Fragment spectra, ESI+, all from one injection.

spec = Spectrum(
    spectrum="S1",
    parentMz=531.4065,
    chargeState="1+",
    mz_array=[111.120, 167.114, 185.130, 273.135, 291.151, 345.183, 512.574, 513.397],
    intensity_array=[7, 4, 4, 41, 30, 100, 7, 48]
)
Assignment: Best ion formula, uncertain: C30H59O5S+. This scan alone may not settle the call. Much of the strong signal is not assigned to this ion. Retention time: 17.0 min.

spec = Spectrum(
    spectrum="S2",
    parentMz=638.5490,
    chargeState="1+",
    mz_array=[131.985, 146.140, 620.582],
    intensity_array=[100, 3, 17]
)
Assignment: Likely inorganic or metal-containing ion. Retention time: 17.1 min.

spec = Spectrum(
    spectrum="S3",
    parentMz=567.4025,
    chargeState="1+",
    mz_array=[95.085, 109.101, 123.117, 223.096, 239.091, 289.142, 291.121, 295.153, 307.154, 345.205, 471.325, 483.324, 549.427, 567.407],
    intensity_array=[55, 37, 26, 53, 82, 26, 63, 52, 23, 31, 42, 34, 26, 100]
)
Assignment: Likely formula C36H54O5 ([M+H]+, ion C36H55O5+). Retention time: 17.1 min.

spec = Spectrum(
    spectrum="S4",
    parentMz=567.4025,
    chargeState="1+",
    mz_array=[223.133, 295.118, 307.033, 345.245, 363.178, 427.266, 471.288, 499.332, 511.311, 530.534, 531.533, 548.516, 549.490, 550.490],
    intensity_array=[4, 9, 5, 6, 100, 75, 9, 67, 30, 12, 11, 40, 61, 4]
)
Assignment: Composition C36H55O5+; not identified further. This scan alone may not settle the call. Much of the strong signal is not assigned to this ion. Retention time: 17.1 min.

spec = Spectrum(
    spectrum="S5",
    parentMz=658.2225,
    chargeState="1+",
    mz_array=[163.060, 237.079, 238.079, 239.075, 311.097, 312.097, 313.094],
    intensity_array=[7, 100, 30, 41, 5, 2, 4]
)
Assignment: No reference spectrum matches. Candidate ion formulas, none certain: C31H36N3O13+, score 0.15. Retention time: 17.2 min.

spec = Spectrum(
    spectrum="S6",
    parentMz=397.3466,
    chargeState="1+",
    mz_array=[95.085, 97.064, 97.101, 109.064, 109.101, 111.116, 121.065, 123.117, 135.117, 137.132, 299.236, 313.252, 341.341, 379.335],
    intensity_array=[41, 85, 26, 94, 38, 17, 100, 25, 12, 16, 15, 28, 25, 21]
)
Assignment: Best ion formula, uncertain: C28H45O+. This scan alone may not settle the call. Retention time: 17.3 min.
Structure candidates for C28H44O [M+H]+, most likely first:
- ergosta-5,7,24(28)-trien-3beta-ol, C=C(CCC(C)C1CCC2C3=CC=C4CC(O)CCC4(C)C3CCC21C)C(C)C: 25%
- not listed: 75%

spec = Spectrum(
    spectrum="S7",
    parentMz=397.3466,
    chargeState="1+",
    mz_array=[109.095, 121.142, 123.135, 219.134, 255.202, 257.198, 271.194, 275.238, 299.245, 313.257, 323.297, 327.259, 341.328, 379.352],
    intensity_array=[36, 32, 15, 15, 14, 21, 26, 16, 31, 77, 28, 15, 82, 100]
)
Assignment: Best ion formula, uncertain: C28H45O+. This scan alone may not settle the call. Much of the strong signal is not assigned to this ion. Retention time: 17.3 min.

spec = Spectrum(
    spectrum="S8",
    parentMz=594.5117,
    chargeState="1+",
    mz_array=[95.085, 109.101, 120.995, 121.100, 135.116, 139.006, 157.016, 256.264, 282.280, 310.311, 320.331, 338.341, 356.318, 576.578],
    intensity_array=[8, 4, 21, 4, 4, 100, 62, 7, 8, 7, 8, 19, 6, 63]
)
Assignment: Likely inorganic or metal-containing ion. This scan alone may not settle the call. Retention time: 17.4 min.

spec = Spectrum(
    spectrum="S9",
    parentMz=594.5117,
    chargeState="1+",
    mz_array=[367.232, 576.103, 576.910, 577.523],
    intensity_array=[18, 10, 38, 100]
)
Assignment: Likely inorganic or metal-containing ion. Retention time: 17.4 min.

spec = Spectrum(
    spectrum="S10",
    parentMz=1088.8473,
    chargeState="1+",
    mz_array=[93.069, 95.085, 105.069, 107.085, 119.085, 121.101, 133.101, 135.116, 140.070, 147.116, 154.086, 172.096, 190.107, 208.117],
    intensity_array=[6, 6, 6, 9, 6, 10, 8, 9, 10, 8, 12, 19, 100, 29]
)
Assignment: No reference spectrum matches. No formula scored well. Fragments with one fitting formula: 172.096 C8H14NO3+, 154.086 C8H12NO2+, 140.070 C7H10NO2+. Retention time: 17.4 min.

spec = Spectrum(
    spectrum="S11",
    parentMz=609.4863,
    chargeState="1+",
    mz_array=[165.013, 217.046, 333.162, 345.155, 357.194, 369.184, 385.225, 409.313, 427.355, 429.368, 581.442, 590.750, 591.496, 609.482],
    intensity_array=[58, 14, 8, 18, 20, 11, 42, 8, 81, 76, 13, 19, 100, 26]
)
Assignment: Best ion formula, uncertain: C40H65O4+. Much of the strong signal is not assigned to this ion. Retention time: 17.5 min.

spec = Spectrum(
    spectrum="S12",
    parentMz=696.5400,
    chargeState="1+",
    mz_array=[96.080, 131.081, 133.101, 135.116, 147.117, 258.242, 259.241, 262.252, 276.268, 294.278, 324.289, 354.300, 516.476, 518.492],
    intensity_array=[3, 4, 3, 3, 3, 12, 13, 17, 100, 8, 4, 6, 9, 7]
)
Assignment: A weak lead: HexCer 34:3;O2, C40H73NO8, [M+H]+. Retention time: 17.5 min.

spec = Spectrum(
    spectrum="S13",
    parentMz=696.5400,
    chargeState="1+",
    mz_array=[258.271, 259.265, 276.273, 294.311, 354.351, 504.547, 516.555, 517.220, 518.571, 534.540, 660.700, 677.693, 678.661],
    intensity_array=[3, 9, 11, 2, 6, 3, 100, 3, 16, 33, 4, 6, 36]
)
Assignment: Composition C40H74NO8+; not identified further. This scan alone may not settle the call. Retention time: 17.5 min.

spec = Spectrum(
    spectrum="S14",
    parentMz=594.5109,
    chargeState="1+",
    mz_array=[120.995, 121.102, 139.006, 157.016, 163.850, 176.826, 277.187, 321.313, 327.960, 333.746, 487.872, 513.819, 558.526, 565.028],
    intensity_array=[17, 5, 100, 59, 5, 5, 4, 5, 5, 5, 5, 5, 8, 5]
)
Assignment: Likely inorganic or metal-containing ion. This scan alone may not settle the call. Retention time: 17.6 min.

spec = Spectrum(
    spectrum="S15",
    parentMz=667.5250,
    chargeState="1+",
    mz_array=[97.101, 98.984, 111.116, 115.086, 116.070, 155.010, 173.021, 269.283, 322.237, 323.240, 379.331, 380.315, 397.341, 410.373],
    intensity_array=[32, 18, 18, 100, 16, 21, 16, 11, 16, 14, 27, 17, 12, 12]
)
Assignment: Fragment formulas: 379.331 C21H48O3P+, 155.010 C3H8O5P+, 97.101 C7H13+. Best ion formula, uncertain: C36H76O8P+. Retention time: 17.6 min.

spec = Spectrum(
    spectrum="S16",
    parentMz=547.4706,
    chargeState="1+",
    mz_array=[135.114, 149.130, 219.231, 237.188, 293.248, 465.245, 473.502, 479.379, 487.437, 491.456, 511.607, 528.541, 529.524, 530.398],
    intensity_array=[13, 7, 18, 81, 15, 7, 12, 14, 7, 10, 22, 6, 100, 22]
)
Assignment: Composition C35H63O4+; not identified further. This scan alone may not settle the call. Much of the strong signal is not assigned to this ion. Retention time: 17.6 min.

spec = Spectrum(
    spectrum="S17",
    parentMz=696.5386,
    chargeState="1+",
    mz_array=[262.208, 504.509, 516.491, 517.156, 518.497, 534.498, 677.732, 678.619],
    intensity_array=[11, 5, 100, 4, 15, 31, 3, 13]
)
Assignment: Best ion formula, uncertain: C40H74NO8+. This scan alone may not settle the call. Retention time: 17.6 min.

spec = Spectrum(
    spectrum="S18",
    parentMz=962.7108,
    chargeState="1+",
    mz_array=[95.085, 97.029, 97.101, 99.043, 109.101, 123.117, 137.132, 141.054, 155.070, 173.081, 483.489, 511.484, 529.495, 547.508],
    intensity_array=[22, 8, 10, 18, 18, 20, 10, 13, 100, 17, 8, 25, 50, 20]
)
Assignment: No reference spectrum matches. No formula scored well. Fragments with one fitting formula: 155.070 C8H11O3+, 123.117 C9H15+, 95.085 C7H11+. Retention time: 17.7 min.

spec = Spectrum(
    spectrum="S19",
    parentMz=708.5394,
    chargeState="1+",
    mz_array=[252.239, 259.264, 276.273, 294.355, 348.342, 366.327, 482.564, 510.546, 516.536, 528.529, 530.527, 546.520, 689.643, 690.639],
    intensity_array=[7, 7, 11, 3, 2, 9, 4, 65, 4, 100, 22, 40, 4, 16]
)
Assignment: Composition C41H74NO8+; not identified further. This scan alone may not settle the call. Retention time: 17.7 min.

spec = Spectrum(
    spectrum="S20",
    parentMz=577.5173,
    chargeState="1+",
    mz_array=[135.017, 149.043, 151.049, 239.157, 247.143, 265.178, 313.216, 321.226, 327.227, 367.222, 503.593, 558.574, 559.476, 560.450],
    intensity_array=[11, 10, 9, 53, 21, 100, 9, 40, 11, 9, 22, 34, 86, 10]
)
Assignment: Best ion formula, uncertain: C37H69O4+. This scan alone may not settle the call. Retention time: 17.7 min.

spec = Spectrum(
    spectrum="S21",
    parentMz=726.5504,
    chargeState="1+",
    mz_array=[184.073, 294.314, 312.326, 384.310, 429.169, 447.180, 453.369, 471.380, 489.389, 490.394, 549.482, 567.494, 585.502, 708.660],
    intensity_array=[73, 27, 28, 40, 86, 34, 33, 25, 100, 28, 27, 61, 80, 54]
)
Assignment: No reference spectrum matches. No formula scored well. Retention time: 17.7 min.

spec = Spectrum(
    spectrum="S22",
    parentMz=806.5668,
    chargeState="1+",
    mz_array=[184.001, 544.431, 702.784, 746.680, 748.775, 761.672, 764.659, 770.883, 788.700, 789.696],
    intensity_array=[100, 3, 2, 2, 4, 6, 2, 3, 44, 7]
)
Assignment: Likely formula C46H80NO8P ([M+H]+, ion C46H81NO8P+). Retention time: 17.7 min.

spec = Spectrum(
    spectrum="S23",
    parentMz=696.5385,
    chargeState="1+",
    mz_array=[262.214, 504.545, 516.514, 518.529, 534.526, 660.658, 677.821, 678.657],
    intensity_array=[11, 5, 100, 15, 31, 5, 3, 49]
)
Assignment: Likely inorganic or metal-containing ion. Retention time: 17.8 min.

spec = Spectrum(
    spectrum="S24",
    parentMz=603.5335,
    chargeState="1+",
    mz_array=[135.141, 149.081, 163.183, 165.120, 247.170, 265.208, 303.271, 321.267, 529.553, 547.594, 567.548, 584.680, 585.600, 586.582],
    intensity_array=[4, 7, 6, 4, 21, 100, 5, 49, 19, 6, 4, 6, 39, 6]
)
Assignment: Best ion formula, uncertain: C39H71O4+. Much of the strong signal is not assigned to this ion. Retention time: 17.8 min.

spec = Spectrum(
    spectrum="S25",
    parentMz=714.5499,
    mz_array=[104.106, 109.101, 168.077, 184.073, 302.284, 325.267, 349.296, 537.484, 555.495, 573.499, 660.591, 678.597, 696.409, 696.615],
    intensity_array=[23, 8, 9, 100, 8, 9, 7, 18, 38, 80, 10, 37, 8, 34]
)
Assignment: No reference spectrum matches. No formula scored well. Fragments with one fitting formula: 109.101 C8H13+, 104.106 C5H14NO+. Possible markers: 104.106 (choline). Retention time: 17.8 min.

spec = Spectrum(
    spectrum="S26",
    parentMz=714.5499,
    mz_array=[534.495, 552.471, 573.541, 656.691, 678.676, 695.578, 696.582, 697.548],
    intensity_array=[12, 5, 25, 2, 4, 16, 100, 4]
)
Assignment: Best ion formula, uncertain: C40H76NO9+. Much of the strong signal is not assigned to this ion. Retention time: 17.8 min.

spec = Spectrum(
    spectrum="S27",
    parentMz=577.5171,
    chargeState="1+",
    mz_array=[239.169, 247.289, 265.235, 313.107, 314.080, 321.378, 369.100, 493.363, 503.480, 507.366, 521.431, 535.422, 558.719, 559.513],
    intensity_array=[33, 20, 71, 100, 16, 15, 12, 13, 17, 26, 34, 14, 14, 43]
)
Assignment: Best ion formula, uncertain: C37H69O4+. Retention time: 17.9 min.

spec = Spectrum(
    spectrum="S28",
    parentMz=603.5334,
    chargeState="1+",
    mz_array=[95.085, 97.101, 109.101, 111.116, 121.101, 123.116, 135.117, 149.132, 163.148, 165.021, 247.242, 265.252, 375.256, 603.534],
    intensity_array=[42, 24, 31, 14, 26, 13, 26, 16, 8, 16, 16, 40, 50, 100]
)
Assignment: Best ion formula, uncertain: C39H71O4+. Retention time: 18.0 min.

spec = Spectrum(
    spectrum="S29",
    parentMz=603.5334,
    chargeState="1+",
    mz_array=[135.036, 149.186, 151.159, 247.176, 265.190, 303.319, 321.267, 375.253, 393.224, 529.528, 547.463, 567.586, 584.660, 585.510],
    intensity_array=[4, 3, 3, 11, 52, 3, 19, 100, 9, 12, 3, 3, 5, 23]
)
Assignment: Best ion formula, uncertain: C39H71O4+. This scan alone may not settle the call. Much of the strong signal is not assigned to this ion. Retention time: 18.0 min.

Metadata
Source given for the study: soil microbial community
MS platform: LTQ Orbitrap Velos Pro
Treatment: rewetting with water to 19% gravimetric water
Time: 90 min after wet-up
Material: arid grassland soil
Method: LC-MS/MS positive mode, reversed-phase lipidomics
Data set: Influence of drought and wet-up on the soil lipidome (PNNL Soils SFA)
